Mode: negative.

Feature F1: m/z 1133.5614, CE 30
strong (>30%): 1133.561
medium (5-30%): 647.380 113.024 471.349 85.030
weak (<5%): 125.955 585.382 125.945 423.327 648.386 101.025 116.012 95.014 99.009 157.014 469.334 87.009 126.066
Not annotated. It comes off at 10.5 min.

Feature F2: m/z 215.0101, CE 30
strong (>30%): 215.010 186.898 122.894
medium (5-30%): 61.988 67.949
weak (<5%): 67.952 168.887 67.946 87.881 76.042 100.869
Likely inorganic or metal-containing ion. The spectrum may be mixed. It comes off at 10.5 min.

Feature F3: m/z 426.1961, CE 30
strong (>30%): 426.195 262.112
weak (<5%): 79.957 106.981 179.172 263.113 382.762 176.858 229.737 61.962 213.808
Best ion formula, uncertain: C21H32NO6S-. It comes off at 10.5 min.
Peaks:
  106.981 C2H3O3S-
  262.112 C11H20NO4S- loss of C10H12O2
  426.195 C21H32NO6S- precursor

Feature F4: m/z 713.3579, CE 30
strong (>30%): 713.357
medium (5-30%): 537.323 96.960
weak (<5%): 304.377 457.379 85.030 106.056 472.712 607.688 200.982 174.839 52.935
Mass differences fit C6H8O6 to 537.323. It comes off at 10.5 min.

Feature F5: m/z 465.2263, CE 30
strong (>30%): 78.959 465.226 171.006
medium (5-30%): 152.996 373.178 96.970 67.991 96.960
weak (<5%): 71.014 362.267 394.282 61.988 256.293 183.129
Likely the lipid LPA 18:2;O2 (C21H39O9P, [M-H]-). It comes off at 10.6 min.
Peaks:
  78.959 O3P-
  96.970 H2O4P-
  152.996 C3H6O5P-
  171.006 C3H8O6P-
  373.178 C18H30O6P- loss of C3H8O3
  465.226 C21H38O9P- precursor

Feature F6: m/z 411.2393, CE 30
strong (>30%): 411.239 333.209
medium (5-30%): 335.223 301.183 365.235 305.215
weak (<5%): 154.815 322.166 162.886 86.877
Best ion formula, uncertain: C22H35O7-. The call may need more than this one scan. It comes off at 10.6 min.

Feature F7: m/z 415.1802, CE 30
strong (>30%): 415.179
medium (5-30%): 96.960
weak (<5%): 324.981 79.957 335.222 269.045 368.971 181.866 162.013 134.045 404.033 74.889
Best ion formula, uncertain: C20H31O7S-. It comes off at 10.6 min.
Peaks:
  96.960 HO4S-
  335.222 C20H31O4- loss of SO3
  415.179 C20H31O7S- precursor

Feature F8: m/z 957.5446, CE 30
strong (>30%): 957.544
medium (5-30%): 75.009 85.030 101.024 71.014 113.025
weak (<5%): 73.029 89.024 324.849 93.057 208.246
Best ion formula, uncertain: C49H81O18-. It comes off at 10.7 min.
Peaks:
  71.014 C3H3O2-
  73.029 C3H5O2-
  75.009 C2H3O3-
  85.030 C4H5O2-
  89.024 C3H5O3-
  93.057 C3H9O3-
  101.024 C4H5O3-
  113.025 C5H5O3-
  957.544 C49H81O18- precursor

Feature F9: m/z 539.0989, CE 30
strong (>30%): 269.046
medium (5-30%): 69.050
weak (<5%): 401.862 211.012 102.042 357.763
Best ion formula, uncertain: C30H19O10-. It comes off at 10.7 min.
Peaks:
  269.046 C15H9O5-

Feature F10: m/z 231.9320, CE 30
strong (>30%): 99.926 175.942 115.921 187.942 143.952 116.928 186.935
Likely inorganic or metal-containing ion. It comes off at 10.7 min.

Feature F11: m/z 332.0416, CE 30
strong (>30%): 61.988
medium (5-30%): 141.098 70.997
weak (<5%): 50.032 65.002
Best ion formula, uncertain: C15H10NO8-. It comes off at 10.7 min.

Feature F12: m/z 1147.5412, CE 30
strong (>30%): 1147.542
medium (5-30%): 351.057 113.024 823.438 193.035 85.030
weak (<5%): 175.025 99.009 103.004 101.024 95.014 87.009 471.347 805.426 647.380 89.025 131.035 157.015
No annotation. It comes off at 10.7 min.

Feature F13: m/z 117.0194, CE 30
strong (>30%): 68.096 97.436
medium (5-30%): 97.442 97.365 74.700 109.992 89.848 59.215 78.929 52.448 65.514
Composition C4H5O4-; not identified further. Some main peaks are unassigned, so the spectrum may be mixed. The spectrum may be mixed. It comes off at 10.7 min.

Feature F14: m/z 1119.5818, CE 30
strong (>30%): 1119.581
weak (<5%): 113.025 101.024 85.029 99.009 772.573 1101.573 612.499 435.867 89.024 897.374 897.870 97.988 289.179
Unknown. It comes off at 10.7 min.

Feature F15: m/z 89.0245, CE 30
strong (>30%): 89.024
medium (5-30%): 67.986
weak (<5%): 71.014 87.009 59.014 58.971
Composition C3H5O3-; not identified further. May be an in-source fragment. It comes off at 10.7 min.

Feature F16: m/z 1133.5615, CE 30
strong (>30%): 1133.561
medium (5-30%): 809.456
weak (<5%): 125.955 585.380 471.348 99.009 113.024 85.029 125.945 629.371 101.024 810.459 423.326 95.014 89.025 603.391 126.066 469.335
Mass differences fit C12H20O10 to 809.456. It comes off at 10.9 min.

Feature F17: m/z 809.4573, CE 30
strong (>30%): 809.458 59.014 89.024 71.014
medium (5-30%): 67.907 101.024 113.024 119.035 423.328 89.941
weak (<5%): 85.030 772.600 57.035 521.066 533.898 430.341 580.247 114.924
Unassigned. It comes off at 10.9 min.

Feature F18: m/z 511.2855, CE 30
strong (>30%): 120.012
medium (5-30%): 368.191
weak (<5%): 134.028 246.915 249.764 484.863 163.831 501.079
Formula candidates: C26H43N2O6S- (score 0.59, explains 67%). The first would be C26H44N2O6S as [M-H]-. Under C26H43N2O6S-: peaks explained: 368.191 C19H30NO4S-, 134.028 C4H8NO2S-, 120.012 C3H6NO2S-. It comes off at 11.0 min.

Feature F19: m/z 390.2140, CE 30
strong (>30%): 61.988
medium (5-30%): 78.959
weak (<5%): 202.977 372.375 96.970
Best ion formula, uncertain: C18H32NO8-. It comes off at 11.0 min.

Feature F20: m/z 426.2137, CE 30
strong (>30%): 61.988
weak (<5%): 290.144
Best ion formula, uncertain: C21H32NO8-. A better scan would help confirm this. It comes off at 11.0 min.

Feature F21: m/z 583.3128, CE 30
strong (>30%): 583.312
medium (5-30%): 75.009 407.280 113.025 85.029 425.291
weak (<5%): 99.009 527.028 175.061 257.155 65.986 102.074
Tentatively CC(CCC(=O)O)C1CCC2C3C(OC4OC(C(=O)O)C(O)C(O)C4O)C(O)C4CC(O)CCC4(C)C3CCC12C or a related isomer (C30H48O11, [M-H]-). Likely class: Steroids and steroid derivatives. It comes off at 11.0 min.
Peaks:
  75.009 C2H3O3-
  85.029 C4H5O2-
  99.009 C4H3O3-
  113.025 C5H5O3-
  175.061 C7H11O5-
  257.155 C17H21O2-
  407.280 C24H39O5- loss of C6H8O6
  425.291 C24H41O6- loss of C6H6O5
  583.312 C30H47O11- precursor
Ranked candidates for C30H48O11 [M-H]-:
  CC(CCC(=O)O)C1CCC2C3C(OC4OC(C(=O)O)C(O)C(O)C4O)C(O)C4CC(O)CCC4(C)C3CCC12C 0.07
  Cholic acid glucuronide, CC(CCC(=O)O)C1CCC2C3C(O)CC4CC(OC5OC(C(=O)O)C(O)C(O)C5O)CCC4(C)C3CC(O)C12C 0.05
  hyocholate 6-O-(beta-glucuronate), CC(CCC(=O)O)C1CCC2C3C(O)C(OC4OC(C(=O)O)C(O)C(O)C4O)C4CC(O)CCC4(C)C3CCC12C 0.04
  hyocholoyl-24-O-(beta-glucuronate), CC(CCC(=O)OC1OC(C(=O)O)C(O)C(O)C1O)C1CCC2C3C(O)C(O)C4CC(O)CCC4(C)C3CCC12C 0.04
  something else 0.80

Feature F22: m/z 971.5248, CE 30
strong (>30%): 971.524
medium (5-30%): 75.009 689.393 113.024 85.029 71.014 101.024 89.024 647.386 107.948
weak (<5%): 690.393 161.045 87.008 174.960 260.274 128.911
Best ion formula, uncertain: C49H79O19-. It comes off at 11.0 min.
Peaks:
  71.014 C3H3O2-
  75.009 C2H3O3-
  85.029 C4H5O2-
  87.008 C3H3O3-
  89.024 C3H5O3-
  101.024 C4H5O3-
  113.024 C5H5O3-
  161.045 C6H9O5-
  647.386 C29H59O15-
  971.524 C49H79O19- precursor
Ranked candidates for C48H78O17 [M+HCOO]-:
  CC1OC(OC2C(OC3C(OC4CCC5(C)C(CCC6(C)C5CC=C5C7CC(C)(C)CC(O)C7(C)CCC56C)C4(C)C)OC(C(=O)O)C(O)C3O)OC(CO)C(O)C2O)C(O)C(O)C1O 0.13
  something else 0.87

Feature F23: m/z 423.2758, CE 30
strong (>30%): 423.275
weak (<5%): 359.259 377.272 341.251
Composition C24H39O6-; not identified further. A better scan would help confirm this. It comes off at 11.0 min.
Peaks:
  359.259 C23H35O3- loss of CH2O2 + H2O
  423.275 C24H39O6- precursor

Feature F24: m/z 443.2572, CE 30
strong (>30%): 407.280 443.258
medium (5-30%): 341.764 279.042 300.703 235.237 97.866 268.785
[M+Cl]- of C24H40O5; best candidate, uncertain: cholic acid, CC(CCC(=O)O)C1CCC2C3C(O)CC4CC(O)CCC4(C)C3CC(O)C12C. Likely class: Steroids and steroid derivatives. It comes off at 11.1 min.
Peaks:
  407.280 C24H39O5- loss of HCl
  443.258 C24H40ClO5- precursor
Ranked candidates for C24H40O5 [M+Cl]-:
  cholic acid, CC(CCC(=O)O)C1CCC2C3C(O)CC4CC(O)CCC4(C)C3CC(O)C12C 0.56
  Muricholic acid, CC(CCC(=O)O)C1CCC2C3C(O)C(O)C4CC(O)CCC4(C)C3CCC12C 0.05
  1,3,12-Trihydroxycholan-24-oic acid, CC(CCC(=O)O)C1CCC2C3CCC4CC(O)CC(O)C4(C)C3CC(O)C12C 0.04
  something else 0.35

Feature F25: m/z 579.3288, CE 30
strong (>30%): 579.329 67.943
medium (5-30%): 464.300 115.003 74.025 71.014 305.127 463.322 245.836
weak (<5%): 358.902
Composition C30H47N2O9-; not identified further. A better scan would help confirm this. It comes off at 11.1 min.

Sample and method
Instrument: Thermo Scientific Q Exactive Plus
